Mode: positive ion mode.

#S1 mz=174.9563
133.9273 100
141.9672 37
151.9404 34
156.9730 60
Reads as inorganic or metal-containing ion. Retention 48 s.

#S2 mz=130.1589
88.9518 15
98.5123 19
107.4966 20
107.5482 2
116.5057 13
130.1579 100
Best ion formula, uncertain: C8H20N+. This scan alone may not settle the call. Retention 57 s.

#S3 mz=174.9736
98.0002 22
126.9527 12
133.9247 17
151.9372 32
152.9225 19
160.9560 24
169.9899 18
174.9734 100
Reads as inorganic or metal-containing ion. Retention 64 s.

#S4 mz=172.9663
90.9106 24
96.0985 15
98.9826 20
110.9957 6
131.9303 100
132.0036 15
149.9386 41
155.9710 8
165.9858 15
Reads as inorganic or metal-containing ion. Retention 79 s.

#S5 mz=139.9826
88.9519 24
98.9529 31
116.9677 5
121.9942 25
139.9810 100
Reads as inorganic or metal-containing ion. Retention 80 s.

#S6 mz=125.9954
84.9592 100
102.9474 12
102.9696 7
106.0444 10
Reads as inorganic or metal-containing ion. Retention 89 s.

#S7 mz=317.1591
109.1022 25
155.1054 100 C9H15O2+
194.0620 10
243.1435 3
Best ion formula, uncertain: C15H25O7+. Retention 124 s.
Ranked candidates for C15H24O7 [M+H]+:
0.35 10-Hydroxy-8-nor-2-fenchanone glucoside, CC1C(=O)C2(COC3OC(CO)C(O)C(O)C3O)CCC1C2
0.11 Glucosyl (E)-2,6-Dimethyl-2,5-heptadienoate, CC(C)=CCC=C(C)C(=O)OC1OC(CO)C(O)C(O)C1O
0.54 something else

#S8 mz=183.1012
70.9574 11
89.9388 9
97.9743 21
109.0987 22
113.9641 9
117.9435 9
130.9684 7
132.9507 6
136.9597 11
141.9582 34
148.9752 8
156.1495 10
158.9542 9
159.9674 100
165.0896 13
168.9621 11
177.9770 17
Best ion formula, uncertain: C10H15O3+. The call may need more than this one scan. Much of the strong signal is not assigned to this ion. Retention 130 s.

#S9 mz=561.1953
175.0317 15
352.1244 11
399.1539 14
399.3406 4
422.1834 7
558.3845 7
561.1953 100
Best ion formula, uncertain: C26H34NaO12+. This scan alone may not settle the call. Retention 139 s.

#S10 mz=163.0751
131.0481 100 C9H7O+ (loss of CH4O)
139.9846 12
148.0426 17
149.0433 20
154.0502 18
163.0756 28 precursor
Likely formula C10H10O2 ([M+H]+, ion C10H11O2+). Retention 142 s.
Ranked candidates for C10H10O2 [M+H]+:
0.34 Methylcinnamate, COC(=O)C=Cc1ccccc1
0.03 2-methoxy-5H-chromene, COC1=CC=C2CC=CC=C2O1
0.63 something else

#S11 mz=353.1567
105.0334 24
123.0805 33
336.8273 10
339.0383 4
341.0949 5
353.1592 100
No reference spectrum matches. Tentative formulas, best first: C16H26NaO7+ (score 0.22, explains 59%). By mass alone: 123.0805 C8H11O+. Retention 144 s.

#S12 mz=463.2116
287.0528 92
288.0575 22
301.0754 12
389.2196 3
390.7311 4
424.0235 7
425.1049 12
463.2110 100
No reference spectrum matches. No formula scored well. Retention 166 s.

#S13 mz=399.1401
202.0606 8 C10H11NaO3+•
283.0812 12 C13H15O7+
399.1419 100 precursor
Best ion formula, uncertain: C20H24NaO7+. Another ion of the same compound would help confirm this. Retention 167 s.

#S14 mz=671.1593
175.0367 22
207.0688 19
225.0668 7
257.0377 5
285.0374 6 C15H9O6+
303.0497 100 C15H11O7+
303.3596 3
Tentatively COc1cc(C=CC(=O)OCC2OC(Oc3c(-c4ccc(O)c(O)c4)oc4cc(O)cc(O)c4c3=O)C(O)C(O)C2O)cc(OC)c1O or a related isomer (C32H30O16, [M+H]+). Likely class: Flavonoids. Retention 183 s.
Ranked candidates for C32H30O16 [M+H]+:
0.28 COc1cc(C=CC(=O)OCC2OC(Oc3c(-c4ccc(O)c(O)c4)oc4cc(O)cc(O)c4c3=O)C(O)C(O)C2O)cc(OC)c1O
0.07 COc1cc(C=CC(=O)OCC2OC(Oc3cc(O)c4c(=O)c(O)c(-c5ccc(O)c(O)c5)oc4c3)C(O)C(O)C2O)cc(OC)c1O (in silico)
0.04 COc1cc(C=CC(=O)OCC2OC(Oc3cc4oc(-c5ccc(O)c(O)c5)cc(=O)c4c(O)c3O)C(O)C(O)C2O)cc(OC)c1O (in silico)
0.61 something else

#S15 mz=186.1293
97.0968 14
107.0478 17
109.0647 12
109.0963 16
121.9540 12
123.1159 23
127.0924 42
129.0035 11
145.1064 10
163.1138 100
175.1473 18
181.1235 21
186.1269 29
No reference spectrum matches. No formula scored well. By mass alone: 123.1159 C9H15+. Retention 215 s.

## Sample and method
Species: Rosmarinus officinalis
Instrument: Maxis II qTOF
Setting: plant zone 1
Material: stem
Method: Maxis II qTOF
Data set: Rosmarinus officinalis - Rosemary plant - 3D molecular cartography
Tags: Rosmary, 3d molecular cartography
